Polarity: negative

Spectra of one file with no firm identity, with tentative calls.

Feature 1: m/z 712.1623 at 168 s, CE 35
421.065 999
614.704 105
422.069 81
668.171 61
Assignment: Tentatively N-acetylneuraminlactose sulfate, CC(=O)NC1C(O)CC(OC2C(O)C(COS(=O)(=O)O)OC(OC3C(CO)OC(O)C(O)C3O)C2O)(C(=O)O)OC1C(O)C(O)CO or a related isomer (C23H39NO22S, [M-H]-). (p = 0.51).
Peak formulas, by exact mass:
668.171 C22H38NO20S- (loss of CO2)
421.065 C12H21O14S-
Possible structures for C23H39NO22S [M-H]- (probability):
N-acetylneuraminlactose sulfate, CC(=O)NC1C(O)CC(OC2C(O)C(COS(=O)(=O)O)OC(OC3C(CO)OC(O)C(O)C3O)C2O)(C(=O)O)OC1C(O)C(O)CO, p=0.15
CC(=O)NC1C(O)CC(OC2C(O)C(COS(=O)(=O)O)OC(OCC3OC(O)C(O)C(O)C3O)C2O)(C(=O)O)OC1C(O)C(O)CO, p=0.06
CC(=O)NC1C(O)CC(OC2C(O)C(CO)OC(OC3C(COS(=O)(=O)O)OC(O)C(O)C3O)C2O)(C(=O)O)OC1C(O)C(O)CO (in silico), p=0.03
none of these, p=0.76

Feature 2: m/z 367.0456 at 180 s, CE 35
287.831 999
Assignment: Reads as inorganic or metal-containing ion. (p = 0.65)

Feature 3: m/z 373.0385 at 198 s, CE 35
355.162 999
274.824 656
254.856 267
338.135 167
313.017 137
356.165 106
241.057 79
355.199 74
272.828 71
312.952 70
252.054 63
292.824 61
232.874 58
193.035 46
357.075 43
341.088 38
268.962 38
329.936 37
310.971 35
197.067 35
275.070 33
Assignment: Reads as inorganic or metal-containing ion. (p = 0.80)

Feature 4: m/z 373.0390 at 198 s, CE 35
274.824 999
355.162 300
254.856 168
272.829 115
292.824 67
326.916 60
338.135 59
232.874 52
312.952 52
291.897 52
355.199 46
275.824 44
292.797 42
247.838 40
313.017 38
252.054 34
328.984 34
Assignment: Reads as inorganic or metal-containing ion. (p = 0.80)

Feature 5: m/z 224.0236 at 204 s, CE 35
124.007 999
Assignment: Ion C6H10NO6S-, likely [M-H]- of C6H11NO6S; structure open. (p = 0.72).
Peak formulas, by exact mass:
124.007 C2H6NO3S- (loss of C4H4O3)
Possible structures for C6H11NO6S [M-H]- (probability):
succinoyltaurine, O=C(O)CCC(=O)NCCS(=O)(=O)O, p=0.26
none of these, p=0.74

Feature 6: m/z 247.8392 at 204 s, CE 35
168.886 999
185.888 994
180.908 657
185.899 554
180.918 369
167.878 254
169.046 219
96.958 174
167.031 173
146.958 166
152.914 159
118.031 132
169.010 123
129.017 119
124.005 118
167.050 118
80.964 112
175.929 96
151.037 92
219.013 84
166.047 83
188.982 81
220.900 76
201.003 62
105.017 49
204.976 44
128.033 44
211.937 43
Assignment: Reads as inorganic or metal-containing ion. (p = 0.80)

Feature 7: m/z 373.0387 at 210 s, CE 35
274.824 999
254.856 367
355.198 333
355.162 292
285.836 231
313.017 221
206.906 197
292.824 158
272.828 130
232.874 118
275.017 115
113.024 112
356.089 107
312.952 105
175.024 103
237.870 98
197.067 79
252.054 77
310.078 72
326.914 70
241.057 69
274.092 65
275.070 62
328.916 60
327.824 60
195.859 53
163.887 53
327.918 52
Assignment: Reads as inorganic or metal-containing ion. A better scan would help confirm this. (p = 0.78)

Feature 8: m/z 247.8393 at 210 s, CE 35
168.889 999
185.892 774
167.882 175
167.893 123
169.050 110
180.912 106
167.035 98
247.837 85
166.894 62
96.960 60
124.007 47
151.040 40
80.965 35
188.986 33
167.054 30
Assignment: Reads as inorganic or metal-containing ion. (p = 0.80)

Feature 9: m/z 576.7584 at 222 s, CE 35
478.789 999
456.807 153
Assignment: Reads as inorganic or metal-containing ion. (p = 0.80)

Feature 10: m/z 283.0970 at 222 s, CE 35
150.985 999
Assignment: Ion formula probably C17H15O4-. A better scan would help confirm this. Some main peaks are unassigned, so the spectrum may be mixed.

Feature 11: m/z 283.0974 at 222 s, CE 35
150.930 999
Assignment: Ion formula probably C17H15O4-. A better scan would help confirm this. Some main peaks are unassigned, so the spectrum may be mixed.

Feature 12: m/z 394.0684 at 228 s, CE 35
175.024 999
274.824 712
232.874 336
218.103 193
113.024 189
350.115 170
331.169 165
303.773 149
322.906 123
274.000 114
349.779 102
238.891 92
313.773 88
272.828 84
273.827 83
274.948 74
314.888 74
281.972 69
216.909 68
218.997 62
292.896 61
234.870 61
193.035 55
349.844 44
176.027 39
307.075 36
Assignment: Reads as inorganic or metal-containing ion. (p = 0.80)

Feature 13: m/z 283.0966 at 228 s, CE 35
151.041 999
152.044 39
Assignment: Ion C17H15O4-, likely [M-H]- of C17H16O4; structure open. (p = 0.72).
Peak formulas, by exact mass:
151.041 C8H7O3- (loss of C9H8O)

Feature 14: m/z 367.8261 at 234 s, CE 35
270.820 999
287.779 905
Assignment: Reads as inorganic or metal-containing ion. (p = 0.65)

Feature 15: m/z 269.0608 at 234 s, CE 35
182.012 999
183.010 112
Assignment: Ion formula C11H13N2O4S-; adduct and structure open. A better scan would help confirm this. Some main peaks are unassigned, so the spectrum may be mixed.

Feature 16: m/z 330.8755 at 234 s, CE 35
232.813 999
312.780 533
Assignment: Reads as inorganic or metal-containing ion. A better scan would help confirm this. (p = 0.78)

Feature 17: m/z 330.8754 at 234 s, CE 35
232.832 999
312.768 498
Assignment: Reads as inorganic or metal-containing ion. (p = 0.80)

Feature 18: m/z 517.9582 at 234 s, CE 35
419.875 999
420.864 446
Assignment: Reads as inorganic or metal-containing ion. (p = 0.65)

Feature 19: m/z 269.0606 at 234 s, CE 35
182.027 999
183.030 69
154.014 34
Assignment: Ion C11H13N2O4S-, likely [M-H]- of C11H14N2O4S; structure open.
